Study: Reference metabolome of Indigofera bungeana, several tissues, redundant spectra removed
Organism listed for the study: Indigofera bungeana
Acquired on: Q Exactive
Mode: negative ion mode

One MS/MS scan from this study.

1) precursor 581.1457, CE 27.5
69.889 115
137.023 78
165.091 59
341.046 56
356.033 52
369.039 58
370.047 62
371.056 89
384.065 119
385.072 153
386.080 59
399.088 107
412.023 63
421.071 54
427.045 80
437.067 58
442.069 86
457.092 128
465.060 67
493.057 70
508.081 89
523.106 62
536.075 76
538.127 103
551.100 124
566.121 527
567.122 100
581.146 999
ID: Ion C33H25O10-, likely [M-H]- of C33H26O10; structure open.
Structure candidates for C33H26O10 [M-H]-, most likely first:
Santalin A, COc1cc(O)ccc1-c1c(Cc2ccc(O)c(O)c2)c2oc3cc(O)c(O)cc3cc2c2c(OC)c(=O)c(OC)cc12 (14%)
COc1cc(O)ccc1Cc1c(-c2ccc(O)c(O)c2)c2cc(OC)c(=O)c(OC)c2c2cc3cc(O)c(O)cc3oc12 (9%)
something else (77%)
Fragment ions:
581.146: precursor
566.121: C32H22O10-•
538.127: C31H22O9-•
508.081: C29H16O9-•
457.092: C26H17O8- loss of C7H8O2
442.069: C25H14O8-•
399.088: C24H15O6- loss of C9H10O4
386.080: C23H14O6-•
385.072: C23H13O6- loss of C10H12O4
384.065: C23H12O6-•
